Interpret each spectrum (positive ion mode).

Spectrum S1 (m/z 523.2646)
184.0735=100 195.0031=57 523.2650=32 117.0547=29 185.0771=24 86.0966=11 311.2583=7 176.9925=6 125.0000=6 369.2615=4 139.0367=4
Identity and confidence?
Fragments with one fitting formula: 117.0547 C5H9O3+, 86.0966 C5H12N+. It comes off at 10.1 min.

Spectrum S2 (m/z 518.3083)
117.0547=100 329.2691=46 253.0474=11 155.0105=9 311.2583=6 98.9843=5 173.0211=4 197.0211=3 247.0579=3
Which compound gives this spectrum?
Tentatively the lipid LPG 16:0;O (C22H45O10P, [M+NH4]+). (p = 0.50). It comes off at 10.1 min.
Assigned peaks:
98.9843 H4O4P+
117.0547 C5H9O3+
155.0105 C3H8O5P+
173.0211 C3H10O6P+
253.0474 C8H14O7P+
311.2583 C19H35O3+
329.2691 C19H37O4+

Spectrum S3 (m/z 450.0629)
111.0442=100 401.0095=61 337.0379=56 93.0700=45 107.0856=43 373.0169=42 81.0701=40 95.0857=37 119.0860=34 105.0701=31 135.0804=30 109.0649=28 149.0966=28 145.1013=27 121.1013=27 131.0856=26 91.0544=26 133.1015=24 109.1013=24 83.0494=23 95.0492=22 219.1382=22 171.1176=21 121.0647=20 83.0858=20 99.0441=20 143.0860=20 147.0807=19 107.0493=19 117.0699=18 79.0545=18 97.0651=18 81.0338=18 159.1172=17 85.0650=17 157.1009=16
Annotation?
Fragments with one fitting formula: 159.1172 C12H15+, 157.1009 C12H13+, 149.0966 C10H13O+, 145.1013 C11H13+, 143.0860 C11H11+, 135.0804 C9H11O+, 133.1015 C10H13+, 131.0856 C10H11+, 121.1013 C9H13+, 121.0647 C8H9O+, 119.0860 C9H11+, 117.0699 C9H9+, 111.0442 C6H7O2+, 109.1013 C8H13+, 109.0649 C7H9O+, 107.0856 C8H11+, 107.0493 C7H7O+, 105.0701 C8H9+, 99.0441 C5H7O2+, 97.0651 C6H9O+, 95.0857 C7H11+, 95.0492 C6H7O+, 93.0700 C7H9+, 91.0544 C7H7+, 85.0650 C5H9O+, 83.0858 C6H11+, 83.0494 C5H7O+, 81.0701 C6H9+, 81.0338 C5H5O+, 79.0545 C6H7+. Commonly read as 91.0544 (benzyl or tropylium), though other structures fit. Candidate ion formulas, none certain: C23H13FNO8+ 0.08. It comes off at 10.2 min.

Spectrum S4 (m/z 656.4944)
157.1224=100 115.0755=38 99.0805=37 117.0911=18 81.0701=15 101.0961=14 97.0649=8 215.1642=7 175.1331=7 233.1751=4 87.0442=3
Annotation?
C33H70NO11+; most likely C33H66O11 as [M+NH4]+. No structure assigned. (p = 0.86). It comes off at 10.4 min.
Assigned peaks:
81.0701 C6H9+
97.0649 C6H9O+
99.0805 C6H11O+
101.0961 C6H13O+
115.0755 C6H11O2+
117.0911 C6H13O2+
157.1224 C9H17O2+
175.1331 C9H19O3+
215.1642 C12H23O3+
Structure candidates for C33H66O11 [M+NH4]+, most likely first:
C=CCOCC(C)OCC(C)OCC(C)OCC(C)OCC(C)OCC(C)OCC(C)OCC(C)OCC(C)OCC(C)O (in silico) (0.15)
C=CCOC(C)COC(C)COC(C)COC(C)COC(C)COC(C)COC(C)COC(C)COC(C)COC(C)CO (in silico) (0.05)
other (0.80)

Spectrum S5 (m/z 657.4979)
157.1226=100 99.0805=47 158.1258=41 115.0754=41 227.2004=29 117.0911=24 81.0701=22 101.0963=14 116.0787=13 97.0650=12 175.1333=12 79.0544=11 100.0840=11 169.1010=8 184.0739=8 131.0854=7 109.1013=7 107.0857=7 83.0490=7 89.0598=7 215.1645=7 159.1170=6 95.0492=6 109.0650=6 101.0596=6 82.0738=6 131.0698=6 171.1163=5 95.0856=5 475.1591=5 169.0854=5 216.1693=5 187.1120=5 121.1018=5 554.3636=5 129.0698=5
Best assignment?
C33H70NO11+; most likely C33H66O11 as [M+NH4]+. No structure assigned. Class: Organooxygen compounds. What was isolated is the M+1 isotope of that ion. (p = 0.80). It comes off at 10.4 min.

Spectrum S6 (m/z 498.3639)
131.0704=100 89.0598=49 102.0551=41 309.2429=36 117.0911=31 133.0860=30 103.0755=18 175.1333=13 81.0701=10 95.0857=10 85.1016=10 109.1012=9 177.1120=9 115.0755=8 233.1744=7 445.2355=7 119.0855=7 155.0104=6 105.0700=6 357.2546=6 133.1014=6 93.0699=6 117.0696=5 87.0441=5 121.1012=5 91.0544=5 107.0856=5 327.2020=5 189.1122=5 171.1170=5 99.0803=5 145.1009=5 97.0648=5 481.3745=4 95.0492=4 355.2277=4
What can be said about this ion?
Tentative composition C24H52NO9+. The call may need more than this one scan. (p = 0.71). It comes off at 10.5 min.
Assigned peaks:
81.0701 C6H9+
85.1016 C6H13+
87.0441 C4H7O2+
89.0598 C4H9O2+
91.0544 C7H7+
93.0699 C7H9+
95.0492 C6H7O+
95.0857 C7H11+
97.0648 C6H9O+
99.0803 C6H11O+
103.0755 C5H11O2+
105.0700 C8H9+
107.0856 C8H11+
109.1012 C8H13+
115.0755 C6H11O2+
117.0696 C9H9+
117.0911 C6H13O2+
119.0855 C9H11+
121.1012 C9H13+
131.0704 C6H11O3+
133.0860 C6H13O3+
133.1014 C10H13+
145.1009 C11H13+
171.1170 C13H15+
175.1333 C9H19O3+
177.1120 C8H17O4+
189.1122 C9H17O4+
233.1744 C12H25O4+
327.2020 C14H31O8+

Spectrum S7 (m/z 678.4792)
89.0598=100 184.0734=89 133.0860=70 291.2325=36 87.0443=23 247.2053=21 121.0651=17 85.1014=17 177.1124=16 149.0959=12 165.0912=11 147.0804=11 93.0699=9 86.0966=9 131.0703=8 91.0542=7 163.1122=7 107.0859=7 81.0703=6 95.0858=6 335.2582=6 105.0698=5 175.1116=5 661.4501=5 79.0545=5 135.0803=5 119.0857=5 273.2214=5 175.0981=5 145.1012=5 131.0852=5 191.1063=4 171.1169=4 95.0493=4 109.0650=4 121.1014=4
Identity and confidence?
Fragments with one fitting formula: 165.0912 C10H13O2+, 163.1122 C11H15O+, 149.0959 C10H13O+, 135.0803 C9H11O+, 133.0860 C6H13O3+, 131.0703 C6H11O3+, 121.0651 C8H9O+, 119.0857 C9H11+, 107.0859 C8H11+, 105.0698 C8H9+, 95.0858 C7H11+, 93.0699 C7H9+, 91.0542 C7H7+, 89.0598 C4H9O2+, 87.0443 C4H7O2+, 86.0966 C5H12N+, 85.1014 C6H13+, 81.0703 C6H9+, 79.0545 C6H7+. Commonly read as 133.0860 (polyethylene glycol unit), 89.0598 (polyethylene glycol unit), though other structures fit. It comes off at 10.5 min.

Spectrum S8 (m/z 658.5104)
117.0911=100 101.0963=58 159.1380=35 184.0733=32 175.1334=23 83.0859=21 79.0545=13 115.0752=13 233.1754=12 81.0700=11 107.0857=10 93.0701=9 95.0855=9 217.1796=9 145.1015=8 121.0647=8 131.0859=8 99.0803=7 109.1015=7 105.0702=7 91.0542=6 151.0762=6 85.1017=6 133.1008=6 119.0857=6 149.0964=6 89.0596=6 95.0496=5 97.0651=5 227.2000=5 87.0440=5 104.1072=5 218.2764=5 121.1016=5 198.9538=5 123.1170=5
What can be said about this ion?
Fragments with one fitting formula: 159.1380 C9H19O2+, 149.0964 C10H13O+, 145.1015 C11H13+, 131.0859 C10H11+, 121.0647 C8H9O+, 119.0857 C9H11+, 117.0911 C6H13O2+, 115.0752 C6H11O2+, 109.1015 C8H13+, 107.0857 C8H11+, 105.0702 C8H9+, 101.0963 C6H13O+, 99.0803 C6H11O+, 97.0651 C6H9O+, 95.0855 C7H11+, 95.0496 C6H7O+, 93.0701 C7H9+, 91.0542 C7H7+, 89.0596 C4H9O2+, 85.1017 C6H13+, 83.0859 C6H11+, 81.0700 C6H9+, 79.0545 C6H7+. It comes off at 10.5 min.

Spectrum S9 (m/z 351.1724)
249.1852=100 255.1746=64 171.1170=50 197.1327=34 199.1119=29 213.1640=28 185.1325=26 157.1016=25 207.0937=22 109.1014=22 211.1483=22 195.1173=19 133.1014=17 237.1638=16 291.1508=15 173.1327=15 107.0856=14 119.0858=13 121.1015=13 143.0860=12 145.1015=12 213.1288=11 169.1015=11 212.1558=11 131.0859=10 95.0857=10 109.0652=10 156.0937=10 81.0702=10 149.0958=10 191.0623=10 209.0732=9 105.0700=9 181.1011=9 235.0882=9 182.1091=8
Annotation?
Neutral losses: C2H4O2 to 291.1508. Fragments with one fitting formula: 173.1327 C13H17+, 171.1170 C13H15+, 169.1015 C13H13+, 157.1016 C12H13+, 149.0958 C10H13O+, 145.1015 C11H13+, 143.0860 C11H11+, 133.1014 C10H13+, 131.0859 C10H11+, 121.1015 C9H13+, 119.0858 C9H11+, 109.1014 C8H13+, 109.0652 C7H9O+, 107.0856 C8H11+, 105.0700 C8H9+, 95.0857 C7H11+, 81.0702 C6H9+. Candidate ion formulas, none certain: C19H28O4P+ 0.19. It comes off at 10.6 min.

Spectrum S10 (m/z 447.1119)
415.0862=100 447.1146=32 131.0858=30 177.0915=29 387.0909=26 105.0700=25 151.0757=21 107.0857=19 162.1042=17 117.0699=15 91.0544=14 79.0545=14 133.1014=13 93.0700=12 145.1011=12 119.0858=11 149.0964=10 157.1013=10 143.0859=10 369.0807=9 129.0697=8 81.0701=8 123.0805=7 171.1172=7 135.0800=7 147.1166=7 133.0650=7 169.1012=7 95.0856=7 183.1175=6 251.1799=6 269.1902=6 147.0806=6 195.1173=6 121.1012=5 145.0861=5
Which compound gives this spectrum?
Neutral losses: CH4O to 415.0862, C2H4O2 to 387.0909. Fragments with one fitting formula: 171.1172 C13H15+, 169.1012 C13H13+, 157.1013 C12H13+, 151.0757 C9H11O2+, 149.0964 C10H13O+, 147.1166 C11H15+, 145.1011 C11H13+, 143.0859 C11H11+, 133.1014 C10H13+, 131.0858 C10H11+, 129.0697 C10H9+, 123.0805 C8H11O+, 121.1012 C9H13+, 119.0858 C9H11+, 117.0699 C9H9+, 107.0857 C8H11+, 105.0700 C8H9+, 95.0856 C7H11+, 93.0700 C7H9+, 91.0544 C7H7+, 81.0701 C6H9+, 79.0545 C6H7+. Candidate ion formulas, none certain: C23H19N4O4S+ 0.10. It comes off at 10.6 min.

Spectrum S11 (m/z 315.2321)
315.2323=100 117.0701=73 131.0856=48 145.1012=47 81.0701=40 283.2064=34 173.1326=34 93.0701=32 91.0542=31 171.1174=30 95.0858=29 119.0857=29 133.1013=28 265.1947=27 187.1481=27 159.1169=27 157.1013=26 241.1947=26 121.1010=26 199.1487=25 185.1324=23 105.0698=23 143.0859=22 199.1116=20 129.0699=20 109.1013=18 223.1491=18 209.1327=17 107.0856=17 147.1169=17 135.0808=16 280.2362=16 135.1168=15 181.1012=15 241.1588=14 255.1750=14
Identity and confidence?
Tentatively the lipid FA 20:5;O methyl ester (C21H32O3, [M+H-H2O]+). (p = 0.83). It comes off at 10.6 min.
Assigned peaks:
81.0701 C6H9+
91.0542 C7H7+
93.0701 C7H9+
95.0858 C7H11+
105.0698 C8H9+
107.0856 C8H11+
109.1013 C8H13+
117.0701 C9H9+
119.0857 C9H11+
121.1010 C9H13+
129.0699 C10H9+
131.0856 C10H11+
133.1013 C10H13+
135.0808 C9H11O+
135.1168 C10H15+
143.0859 C11H11+
145.1012 C11H13+
147.1169 C11H15+
157.1013 C12H13+
159.1169 C12H15+
171.1174 C13H15+
173.1326 C13H17+
185.1324 C14H17+
187.1481 C14H19+
199.1116 C14H15O+
199.1487 C15H19+
241.1588 C17H21O+ loss of C4H10O
241.1947 C18H25+ loss of C3H6O2
255.1750 C18H23O+ loss of C3H8O
265.1947 C20H25+ loss of CH6O2
283.2064 C20H27O+ loss of CH4O
315.2323 C21H31O2+ (precursor)

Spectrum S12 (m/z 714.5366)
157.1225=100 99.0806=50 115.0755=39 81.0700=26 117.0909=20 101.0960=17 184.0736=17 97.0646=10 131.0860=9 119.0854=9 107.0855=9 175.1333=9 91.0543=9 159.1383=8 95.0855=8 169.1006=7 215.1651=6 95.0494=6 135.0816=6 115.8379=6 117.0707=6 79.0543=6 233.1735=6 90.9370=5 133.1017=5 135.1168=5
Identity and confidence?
Tentative composition C36H76NO12+. (p = 0.69). It comes off at 10.6 min.
Assigned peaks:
79.0543 C6H7+
81.0700 C6H9+
91.0543 C7H7+
95.0494 C6H7O+
95.0855 C7H11+
97.0646 C6H9O+
99.0806 C6H11O+
101.0960 C6H13O+
107.0855 C8H11+
115.0755 C6H11O2+
117.0707 C9H9+
117.0909 C6H13O2+
119.0854 C9H11+
131.0860 C10H11+
133.1017 C10H13+
135.0816 C9H11O+
135.1168 C10H15+
157.1225 C9H17O2+
159.1383 C9H19O2+
169.1006 C13H13+
175.1333 C9H19O3+
184.0736 C9H12O4+•
215.1651 C12H23O3+
Structure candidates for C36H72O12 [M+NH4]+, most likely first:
C=CCOCC(C)OCC(C)OCC(C)OCC(C)OCC(C)OCC(C)OCC(C)OCC(C)OCC(C)OCC(C)OCC(C)O (in silico) (0.17)
other (0.83)

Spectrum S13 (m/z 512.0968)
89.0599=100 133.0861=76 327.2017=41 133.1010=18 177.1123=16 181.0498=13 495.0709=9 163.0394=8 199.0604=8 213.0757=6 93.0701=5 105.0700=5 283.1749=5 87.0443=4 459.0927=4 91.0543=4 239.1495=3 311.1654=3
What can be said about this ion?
Fragments with one fitting formula: 133.1010 C10H13+, 133.0861 C6H13O3+, 89.0599 C4H9O2+. Commonly read as 133.0861 (polyethylene glycol unit), 89.0599 (polyethylene glycol unit), though other structures fit. It comes off at 10.6 min.

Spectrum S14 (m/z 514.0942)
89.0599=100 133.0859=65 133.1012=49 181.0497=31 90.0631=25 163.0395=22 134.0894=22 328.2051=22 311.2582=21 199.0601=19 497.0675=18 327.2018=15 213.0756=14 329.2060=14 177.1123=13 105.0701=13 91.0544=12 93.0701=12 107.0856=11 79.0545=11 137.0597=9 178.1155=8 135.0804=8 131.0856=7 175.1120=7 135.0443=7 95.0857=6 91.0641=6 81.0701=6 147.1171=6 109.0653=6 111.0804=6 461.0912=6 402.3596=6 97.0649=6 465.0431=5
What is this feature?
Neutral losses: NH3 to 497.0675. Candidate ion formulas, none certain: C19H20N3O14+ 0.64. If right, neutral C19H19N3O14, [M+H]+. If C19H20N3O14+: main product ions: 497.0675 C19H17N2O14+, 465.0431 C18H13N2O13+, 213.0756 C10H13O5+, 199.0601 C9H11O5+, 181.0497 C9H9O4+, 175.1120 C12H15O+, 163.0395 C9H7O3+, 147.1171 C11H15+, 137.0597 C8H9O2+, 135.0804 C9H11O+, 135.0443 C8H7O2+, 133.1012 C10H13+, 133.0859 C6H13O3+, 131.0856 C10H11+, 111.0804 C7H11O+, 109.0653 C7H9O+, 107.0856 C8H11+, 105.0701 C8H9+, 97.0649 C6H9O+, 95.0857 C7H11+, 93.0701 C7H9+, 91.0544 C7H7+, 89.0599 C4H9O2+, 81.0701 C6H9+, 79.0545 C6H7+. It comes off at 10.6 min.

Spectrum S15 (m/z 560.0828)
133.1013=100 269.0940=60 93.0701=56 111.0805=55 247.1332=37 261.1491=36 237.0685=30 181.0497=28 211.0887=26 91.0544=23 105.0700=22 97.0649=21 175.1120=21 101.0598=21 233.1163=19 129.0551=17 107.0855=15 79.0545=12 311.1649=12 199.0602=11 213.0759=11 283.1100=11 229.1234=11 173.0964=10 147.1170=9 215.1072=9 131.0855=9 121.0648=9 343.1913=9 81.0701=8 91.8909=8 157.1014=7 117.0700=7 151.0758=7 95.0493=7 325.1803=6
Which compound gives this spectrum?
Fragments with one fitting formula: 157.1014 C12H13+, 151.0758 C9H11O2+, 147.1170 C11H15+, 133.1013 C10H13+, 131.0855 C10H11+, 129.0551 C6H9O3+, 121.0648 C8H9O+, 117.0700 C9H9+, 111.0805 C7H11O+, 107.0855 C8H11+, 105.0700 C8H9+, 101.0598 C5H9O2+, 97.0649 C6H9O+, 95.0493 C6H7O+, 93.0701 C7H9+, 91.0544 C7H7+, 81.0701 C6H9+, 79.0545 C6H7+. Commonly read as 91.0544 (benzyl or tropylium), though other structures fit. It comes off at 10.7 min.

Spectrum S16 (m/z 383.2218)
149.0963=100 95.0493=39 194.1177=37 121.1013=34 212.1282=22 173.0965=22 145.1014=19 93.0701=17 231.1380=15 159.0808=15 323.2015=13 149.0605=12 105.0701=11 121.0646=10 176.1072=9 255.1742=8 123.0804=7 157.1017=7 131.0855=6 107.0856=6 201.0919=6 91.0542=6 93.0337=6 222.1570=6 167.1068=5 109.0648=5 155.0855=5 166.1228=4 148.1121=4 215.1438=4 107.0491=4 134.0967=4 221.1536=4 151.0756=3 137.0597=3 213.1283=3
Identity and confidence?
Neutral losses: C2H4O2 to 323.2015. Fragments with one fitting formula: 167.1068 C10H15O2+, 157.1017 C12H13+, 149.0963 C10H13O+, 145.1014 C11H13+, 131.0855 C10H11+, 123.0804 C8H11O+, 121.1013 C9H13+, 121.0646 C8H9O+, 107.0856 C8H11+, 105.0701 C8H9+, 95.0493 C6H7O+, 93.0701 C7H9+, 93.0337 C6H5O+, 91.0542 C7H7+. It comes off at 10.8 min.

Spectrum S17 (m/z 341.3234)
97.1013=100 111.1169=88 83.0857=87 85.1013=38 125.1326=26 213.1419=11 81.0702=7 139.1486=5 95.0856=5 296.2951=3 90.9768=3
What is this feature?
C22H45S+; most likely C22H44S as [M+H]+. No structure assigned. (p = 0.84). It comes off at 13.0 min.
Assigned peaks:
81.0702 C6H9+
83.0857 C6H11+
85.1013 C6H13+
95.0856 C7H11+
97.1013 C7H13+
111.1169 C8H15+
125.1326 C9H17+
139.1486 C10H19+

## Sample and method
Source given for the study: Ocean Environmental Samples
MS platform: Q Exactive
Method: Q Exactive LC-MS
Study: 220420 PlumesBlooms EnvMetabOrbi
Keywords: Ocean
